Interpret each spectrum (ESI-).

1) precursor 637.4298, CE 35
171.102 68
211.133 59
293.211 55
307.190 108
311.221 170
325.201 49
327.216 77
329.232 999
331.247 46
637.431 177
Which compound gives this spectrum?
C36H61O9-; most likely C36H62O9 as [M-H]-. No structure assigned. Elutes at 1.7 min.
Annotated peaks: 637.431 C36H61O9- precursor; 331.247 C18H35O5-; 329.232 C18H33O5-; 327.216 C18H31O5-; 325.201 C18H29O5-; 311.221 C18H31O4-; 307.190 C18H27O4-; 293.211 C18H29O3-; 211.133 C12H19O3-; 171.102 C9H15O3-

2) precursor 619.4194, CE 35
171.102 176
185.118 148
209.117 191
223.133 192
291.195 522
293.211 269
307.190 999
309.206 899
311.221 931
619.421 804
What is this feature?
Best ion formula, uncertain: C36H59O8-. Elutes at 1.7 min.
Annotated peaks: 619.421 C36H59O8- precursor; 311.221 C18H31O4-; 309.206 C18H29O4-; 307.190 C18H27O4-; 293.211 C18H29O3-; 291.195 C18H27O3-; 223.133 C13H19O3-; 209.117 C12H17O3-; 185.118 C10H17O3-; 171.102 C9H15O3-

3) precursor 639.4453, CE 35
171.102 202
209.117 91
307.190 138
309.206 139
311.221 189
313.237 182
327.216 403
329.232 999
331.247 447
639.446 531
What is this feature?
Best ion formula, uncertain: C36H63O9-. Elutes at 1.7 min.
Annotated peaks: 639.446 C36H63O9- precursor; 331.247 C18H35O5-; 329.232 C18H33O5-; 327.216 C18H31O5-; 313.237 C18H33O4-; 311.221 C18H31O4-; 309.206 C18H29O4-; 307.190 C18H27O4-; 209.117 C12H17O3-; 171.102 C9H15O3-

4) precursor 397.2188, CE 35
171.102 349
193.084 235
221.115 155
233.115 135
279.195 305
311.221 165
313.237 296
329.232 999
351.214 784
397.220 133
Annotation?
Best ion formula, uncertain: C22H34ClO4-. Another ion of the same compound would help confirm this. Elutes at 1.8 min.

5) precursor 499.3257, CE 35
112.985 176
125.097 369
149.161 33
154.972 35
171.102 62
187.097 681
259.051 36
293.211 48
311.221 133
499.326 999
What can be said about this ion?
C27H47O8-; most likely C27H48O8 as [M-H]-. No structure assigned. Elutes at 1.6 min.
Annotated peaks: 499.326 C27H47O8- precursor; 311.221 C18H31O4- (C9H16O4 lost); 293.211 C18H29O3-; 187.097 C9H15O4-; 171.102 C9H15O3-; 125.097 C8H13O-

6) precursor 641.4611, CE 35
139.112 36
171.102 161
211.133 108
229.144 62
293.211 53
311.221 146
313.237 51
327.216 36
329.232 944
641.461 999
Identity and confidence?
Best ion formula, uncertain: C36H65O9-. Elutes at 1.7 min.
Annotated peaks: 641.461 C36H65O9- precursor; 329.232 C18H33O5-; 313.237 C18H33O4-; 311.221 C18H31O4-; 293.211 C18H29O3-; 229.144 C12H21O4-; 211.133 C12H19O3-; 171.102 C9H15O3-

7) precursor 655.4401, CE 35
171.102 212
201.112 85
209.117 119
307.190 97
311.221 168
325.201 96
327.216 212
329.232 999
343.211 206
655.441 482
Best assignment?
Best ion formula, uncertain: C36H63O10-. Another ion of the same compound would help confirm this. Elutes at 1.7 min.
Annotated peaks: 655.441 C36H63O10- precursor; 343.211 C18H31O6-; 329.232 C18H33O5-; 327.216 C18H31O5-; 325.201 C18H29O5-; 311.221 C18H31O4-; 307.190 C18H27O4-; 209.117 C12H17O3-; 201.112 C10H17O4-; 171.102 C9H15O3-

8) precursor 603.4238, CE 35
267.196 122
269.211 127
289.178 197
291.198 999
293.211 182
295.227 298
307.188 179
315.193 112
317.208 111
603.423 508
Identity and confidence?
Best ion formula, uncertain: C36H59O7-. Another ion of the same compound would help confirm this. Elutes at 1.8 min.
Annotated peaks: 603.423 C36H59O7- precursor; 317.208 C20H29O3-; 315.193 C20H27O3-; 307.188 C18H27O4-; 295.227 C18H31O3-; 293.211 C18H29O3-; 289.178 C18H25O3-; 269.211 C16H29O3-; 267.196 C16H27O3-

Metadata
Source: Homo sapiens
Acquired on: Obitrap ID-X Tribrid
Clinical group: deceased body donor
Method: HILIC, negative ESI, metabolomics
Time: 872 days post-mortem
Material: tibial bone
Decomposition stage: Skeletonised
Dataset: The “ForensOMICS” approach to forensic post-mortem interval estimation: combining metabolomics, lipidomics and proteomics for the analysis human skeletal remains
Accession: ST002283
